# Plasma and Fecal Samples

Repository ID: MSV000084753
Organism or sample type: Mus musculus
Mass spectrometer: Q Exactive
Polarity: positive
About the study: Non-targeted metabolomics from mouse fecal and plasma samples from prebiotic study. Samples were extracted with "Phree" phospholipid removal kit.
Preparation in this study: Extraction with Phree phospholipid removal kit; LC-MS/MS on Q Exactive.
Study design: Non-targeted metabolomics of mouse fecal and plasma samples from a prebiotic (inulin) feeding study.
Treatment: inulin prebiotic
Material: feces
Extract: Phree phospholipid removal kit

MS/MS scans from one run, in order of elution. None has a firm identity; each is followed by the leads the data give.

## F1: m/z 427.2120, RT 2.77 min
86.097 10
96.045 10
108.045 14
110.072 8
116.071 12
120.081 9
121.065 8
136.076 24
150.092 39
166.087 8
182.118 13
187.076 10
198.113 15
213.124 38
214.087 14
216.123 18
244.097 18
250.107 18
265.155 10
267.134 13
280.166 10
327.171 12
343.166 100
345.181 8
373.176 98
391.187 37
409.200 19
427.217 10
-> Small ions: 136.076 C8H10NO+, 121.065 C8H9O+, 120.081 C8H10N+, 116.071 C5H10NO2+, 108.045 C6H6NO+, 96.045 C5H6NO+, 86.097 C5H12N+.

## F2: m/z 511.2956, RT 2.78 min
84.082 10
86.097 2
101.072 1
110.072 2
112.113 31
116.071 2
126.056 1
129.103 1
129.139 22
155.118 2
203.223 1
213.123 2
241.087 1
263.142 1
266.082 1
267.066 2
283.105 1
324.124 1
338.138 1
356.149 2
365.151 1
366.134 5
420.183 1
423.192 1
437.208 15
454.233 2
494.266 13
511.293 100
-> Small ions: 129.139 C7H17N2+, 116.071 C5H10NO2+, 112.113 C7H14N+, 84.082 C5H10N+.

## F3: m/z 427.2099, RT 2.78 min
84.081 6 C5H10N+
86.097 8 C5H12N+
96.045 9 C5H6NO+
108.045 9 C6H6NO+
116.071 8 C5H10NO2+
120.081 8 C8H10N+
136.076 17 C8H10NO+
150.092 43 C9H12NO+
164.107 6 C10H14NO+
166.087 9 C9H12NO2+
180.102 8 C10H14NO2+
182.118 15 C10H16NO2+
187.076 7 C12H11O2+
198.113 13 C10H16NO3+
213.124 28 C10H17N2O3+
214.087 10 C13H12NO2+
216.123 20 C10H18NO4+
244.097 18
250.108 13 C13H16NO4+
265.156 10 C14H21N2O3+
267.134 8 C13H19N2O4+
280.166 9
327.171 8 C19H23N2O3+
343.166 100 C19H23N2O4+ loss of CH8O4
345.181 6 C19H25N2O4+ loss of CH6O4
373.176 76 C20H25N2O5+ loss of 3 H2O
391.187 34 C20H27N2O6+ loss of 2 H2O
409.200 17 C20H29N2O7+ loss of H2O
-> Best ion formula, uncertain: C20H31N2O8+.

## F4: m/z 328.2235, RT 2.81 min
86.097 73 C5H12N+
116.071 100 C5H10NO2+
142.048 1
185.165 66 C10H21N2O+
213.160 28 C11H21N2O2+
215.139 3
264.018 5
282.029 4
-> Tentatively Leu-Val-Pro, CC(C)CC(N)C(=O)NC(C(=O)N1CCCC1C(=O)O)C(C)C or a related isomer (C16H29N3O4, [M+H]+).
Structure candidates for C16H29N3O4 [M+H]+, most likely first: 0.10 Ile-Val-Pro, CCC(C)C(N)C(=O)NC(C(=O)N1CCCC1C(=O)O)C(C)C; 0.08 Val-Ile-Pro, CCC(C)C(NC(=O)C(N)C(C)C)C(=O)N1CCCC1C(=O)O; 0.06 Leu-Val-Pro, CC(C)CC(N)C(=O)NC(C(=O)N1CCCC1C(=O)O)C(C)C; 0.04 Val-Leu-Pro, CC(C)CC(NC(=O)C(N)C(C)C)C(=O)N1CCCC1C(=O)O; 0.72 something else

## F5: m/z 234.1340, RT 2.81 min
85.065 4
87.045 3
88.040 7 C3H6NO2+
90.056 1
95.050 2
98.024 2
103.076 4
104.071 100 C4H10NO2+
113.060 1
114.055 1
116.035 3
124.076 5 C7H10NO+
130.050 6 C5H8NO3+
131.071 2
142.087 3
156.139 4 C9H18NO+ loss of CH2O4
160.097 1
166.087 2
170.118 1
174.113 2
174.149 6
184.097 9 C9H14NO3+ loss of CH6O2
198.113 5 C10H16NO3+ loss of 2 H2O
202.108 11 C9H16NO4+ loss of CH4O
216.123 15 C10H18NO4+ loss of H2O
216.157 2
234.134 16 C10H20NO5+ (precursor)
-> [M+H]+ of C10H19NO5; best candidate, uncertain: Methyl pantothenate, COC(=O)CCNC(=O)C(O)C(C)(C)CO.
Structure candidates for C10H19NO5 [M+H]+, most likely first: 0.64 Methyl pantothenate, COC(=O)CCNC(=O)C(O)C(C)(C)CO; 0.36 something else

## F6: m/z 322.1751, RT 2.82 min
84.082 3 C5H10N+
86.097 5 C5H12N+
112.037 2 C3H7NNaO2+
115.087 4 C5H11N2O+
116.071 1
138.053 22 C5H9NNaO2+
148.061 2 C5H10NO4+
151.123 10 C9H15N2+
157.097 2
157.133 1
160.100 6 C10H12N2+•
161.107 2 C10H13N2+
177.103 1
210.149 1
225.121 47 C9H18N2NaO3+ loss of C5H7NO
228.160 3 C12H22NO3+ loss of C2H3N2NaO
234.197 2
235.181 4 C14H23N2O+ loss of H2NNaO3
246.170 4 C12H24NO4+ loss of C2HN2Na
258.077 2
276.136 2
276.207 2
278.223 12
280.202 7
286.166 6
290.151 2
304.167 33
322.175 100 C14H25N3NaO4+ (precursor)
-> C14H25N3NaO4+; most likely C14H25N3O4 as [M+Na]+. No structure assigned. A better scan would help confirm this.

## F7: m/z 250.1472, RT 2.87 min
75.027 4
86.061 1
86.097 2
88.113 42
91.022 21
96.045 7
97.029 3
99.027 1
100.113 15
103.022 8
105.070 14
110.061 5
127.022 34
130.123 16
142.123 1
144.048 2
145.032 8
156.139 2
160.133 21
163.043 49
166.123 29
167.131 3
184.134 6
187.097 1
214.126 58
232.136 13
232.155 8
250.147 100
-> Mass differences fit H2O to 232.136, 2 H2O to 214.126. Ranked ion formulas (unconfirmed): C11H24NO3S+ (88% of fragment height). The first would be C11H23NO3S as [M+H]+. If C11H24NO3S+: assigned ions: 214.126 C11H20NOS+, 184.134 C10H18NO2+, 166.123 C10H16NO+, 163.043 C6H11O3S+, 160.133 C8H18NO2+, 130.123 C7H16NO+, 127.022 C6H7OS+, 110.061 C6H8NO+, 105.070 C8H9+, 103.022 C4H7OS+, 100.113 C6H14N+, 97.029 C5H5O2+, 96.045 C5H6NO+, 91.022 C3H7OS+, 88.113 C5H14N+, 75.027 C3H7S+.

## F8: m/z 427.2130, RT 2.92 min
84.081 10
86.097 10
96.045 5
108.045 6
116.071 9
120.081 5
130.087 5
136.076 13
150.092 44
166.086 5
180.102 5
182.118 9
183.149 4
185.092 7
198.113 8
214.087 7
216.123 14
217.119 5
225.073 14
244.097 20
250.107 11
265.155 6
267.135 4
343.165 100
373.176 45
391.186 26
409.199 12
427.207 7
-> Small ions: 116.071 C5H10NO2+, 108.045 C6H6NO+, 96.045 C5H6NO+, 86.097 C5H12N+, 84.081 C5H10N+.

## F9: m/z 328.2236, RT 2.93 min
84.081 2
86.097 66 C5H12N+
103.040 5 C4H7O3+
116.071 100 C5H10NO2+
185.165 68 C10H21N2O+
212.092 2
213.160 28 C11H21N2O2+
215.139 2
229.155 3
264.018 2
265.128 1
282.029 2
287.137 3
311.160 1
328.226 2 C16H30N3O4+ (precursor)
-> Tentatively Leu-Val-Pro, CC(C)CC(N)C(=O)NC(C(=O)N1CCCC1C(=O)O)C(C)C or a related isomer (C16H29N3O4, [M+H]+).
Structure candidates for C16H29N3O4 [M+H]+, most likely first: 0.10 Ile-Val-Pro, CCC(C)C(N)C(=O)NC(C(=O)N1CCCC1C(=O)O)C(C)C; 0.08 Val-Ile-Pro, CCC(C)C(NC(=O)C(N)C(C)C)C(=O)N1CCCC1C(=O)O; 0.06 Leu-Val-Pro, CC(C)CC(N)C(=O)NC(C(=O)N1CCCC1C(=O)O)C(C)C; 0.04 Val-Leu-Pro, CC(C)CC(NC(=O)C(N)C(C)C)C(=O)N1CCCC1C(=O)O; 0.72 something else

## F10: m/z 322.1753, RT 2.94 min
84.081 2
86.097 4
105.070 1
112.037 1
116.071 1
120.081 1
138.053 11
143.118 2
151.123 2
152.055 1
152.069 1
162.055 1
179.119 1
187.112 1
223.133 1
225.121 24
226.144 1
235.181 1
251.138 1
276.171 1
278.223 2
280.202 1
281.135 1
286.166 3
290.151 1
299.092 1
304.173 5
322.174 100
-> Small ions: 151.123 C9H15N2+, 143.118 C7H15N2O+, 86.097 C5H12N+, 84.081 C5H10N+.

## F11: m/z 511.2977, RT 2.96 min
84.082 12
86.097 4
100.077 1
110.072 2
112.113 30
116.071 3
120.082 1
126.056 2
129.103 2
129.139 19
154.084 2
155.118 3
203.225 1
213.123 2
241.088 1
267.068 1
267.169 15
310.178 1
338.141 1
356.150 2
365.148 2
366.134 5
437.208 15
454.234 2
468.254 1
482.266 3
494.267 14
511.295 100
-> Small ions: 129.139 C7H17N2+, 129.103 C6H13N2O+, 126.056 C6H8NO2+, 116.071 C5H10NO2+, 112.113 C7H14N+, 86.097 C5H12N+, 84.082 C5H10N+.

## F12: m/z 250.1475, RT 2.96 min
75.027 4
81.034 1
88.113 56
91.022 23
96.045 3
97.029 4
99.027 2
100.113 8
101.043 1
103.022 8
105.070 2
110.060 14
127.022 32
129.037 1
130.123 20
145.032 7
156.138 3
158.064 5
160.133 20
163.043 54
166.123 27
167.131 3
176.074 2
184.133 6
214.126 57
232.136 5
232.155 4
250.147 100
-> Mass differences fit 2 H2O to 214.126. Ranked ion formulas (unconfirmed): C11H24NO3S+ (91% of fragment height). The first would be C11H23NO3S as [M+H]+. If C11H24NO3S+: fragments: 232.136 C11H22NO2S+, 214.126 C11H20NOS+, 184.133 C10H18NO2+, 166.123 C10H16NO+, 163.043 C6H11O3S+, 160.133 C8H18NO2+, 156.138 C9H18NO+, 130.123 C7H16NO+, 127.022 C6H7OS+, 110.060 C6H8NO+, 105.070 C8H9+, 103.022 C4H7OS+, 100.113 C6H14N+, 97.029 C5H5O2+, 96.045 C5H6NO+, 91.022 C3H7OS+, 88.113 C5H14N+, 75.027 C3H7S+.

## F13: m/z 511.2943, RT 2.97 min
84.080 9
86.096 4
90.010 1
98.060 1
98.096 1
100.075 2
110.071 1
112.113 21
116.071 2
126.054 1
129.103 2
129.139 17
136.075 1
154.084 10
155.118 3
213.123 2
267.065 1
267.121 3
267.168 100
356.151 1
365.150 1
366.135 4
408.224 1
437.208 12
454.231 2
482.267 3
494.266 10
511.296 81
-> Small ions: 129.139 C7H17N2+, 112.113 C7H14N+, 84.080 C5H10N+. Ranked ion formulas (unconfirmed): C28H39N4O5+ (89% of fragment height).

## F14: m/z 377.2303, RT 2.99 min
86.097 25 C5H12N+
96.045 12 C5H6NO+
99.045 8 C5H7O2+
114.055 4
117.055 20 C5H9O3+
164.107 41 C10H14NO+
166.123 15 C10H16NO+
182.118 10 C10H16NO2+
188.092 13 C8H14NO4+
200.092 15 C9H14NO4+
200.128 45 C10H18NO3+
202.108 11 C9H16NO4+
210.113 8
218.102 69 C9H16NO5+
218.138 5 C10H20NO4+
228.087 5
233.150 6 C10H21N2O4+
245.113 5 C10H17N2O5+
245.186 5 C12H25N2O3+
255.170 5 C13H23N2O3+
277.191 10 C16H25N2O2+
295.202 5 C16H27N2O3+ loss of CH6O4
313.176 5 C15H25N2O5+ loss of C2H8O2
323.197 100 C17H27N2O4+ loss of 3 H2O
331.186 11 C15H27N2O6+ loss of C2H6O
341.207 11 C17H29N2O5+ loss of 2 H2O
359.180 9
359.218 11 C17H31N2O6+ loss of H2O
-> Best ion formula, uncertain: C17H33N2O7+.

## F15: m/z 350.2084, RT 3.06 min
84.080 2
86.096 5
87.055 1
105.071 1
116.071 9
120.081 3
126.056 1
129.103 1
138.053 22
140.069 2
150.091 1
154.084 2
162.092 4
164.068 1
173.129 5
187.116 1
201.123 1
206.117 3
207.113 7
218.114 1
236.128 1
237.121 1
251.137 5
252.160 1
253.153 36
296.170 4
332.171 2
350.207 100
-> Small ions: 120.081 C8H10N+, 116.071 C5H10NO2+, 86.096 C5H12N+, 84.080 C5H10N+.

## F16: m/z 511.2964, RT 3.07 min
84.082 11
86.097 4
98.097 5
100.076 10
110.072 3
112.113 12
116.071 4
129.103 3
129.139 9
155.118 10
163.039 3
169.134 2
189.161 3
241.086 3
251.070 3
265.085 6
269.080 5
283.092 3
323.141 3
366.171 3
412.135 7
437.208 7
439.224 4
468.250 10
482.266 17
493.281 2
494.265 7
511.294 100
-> Small ions: 169.134 C9H17N2O+, 129.139 C7H17N2+, 129.103 C6H13N2O+, 116.071 C5H10NO2+, 112.113 C7H14N+, 100.076 C5H10NO+, 98.097 C6H12N+, 86.097 C5H12N+, 84.082 C5H10N+.

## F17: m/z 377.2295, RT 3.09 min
81.034 4 C5H5O+
84.081 3
86.097 21 C5H12N+
96.045 4 C5H6NO+
98.097 2
108.045 3
116.071 2
120.081 3
128.107 2
132.102 2
135.081 3
138.128 3
164.107 37 C10H14NO+
166.123 16 C10H16NO+
182.118 8 C10H16NO2+
200.128 36 C10H18NO3+
210.113 6
218.103 6 C9H16NO5+
218.138 4
234.125 2
245.186 6 C12H25N2O3+
255.170 5 C13H23N2O3+
277.191 15 C16H25N2O2+
295.202 5 C16H27N2O3+ loss of CH6O4
323.197 100 C17H27N2O4+ loss of 3 H2O
341.208 9 C17H29N2O5+ loss of 2 H2O
359.218 10 C17H31N2O6+ loss of H2O
377.228 3 C17H33N2O7+ (precursor)
-> C17H33N2O7+; most likely C17H32N2O7 as [M+H]+. No structure assigned.

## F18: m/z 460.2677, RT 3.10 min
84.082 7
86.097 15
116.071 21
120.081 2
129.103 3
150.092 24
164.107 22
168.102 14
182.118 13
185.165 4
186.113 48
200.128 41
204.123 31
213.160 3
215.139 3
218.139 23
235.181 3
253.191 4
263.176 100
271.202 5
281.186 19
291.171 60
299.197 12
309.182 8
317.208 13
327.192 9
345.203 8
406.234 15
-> Small ions: 116.071 C5H10NO2+, 86.097 C5H12N+, 84.082 C5H10N+.

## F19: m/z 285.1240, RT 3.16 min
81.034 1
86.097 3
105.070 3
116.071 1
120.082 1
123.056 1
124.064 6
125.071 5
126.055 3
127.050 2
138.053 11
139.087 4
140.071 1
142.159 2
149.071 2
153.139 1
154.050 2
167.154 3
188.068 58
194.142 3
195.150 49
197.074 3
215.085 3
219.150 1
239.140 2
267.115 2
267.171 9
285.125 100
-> Small ions: 125.071 C6H9N2O+, 86.097 C5H12N+.
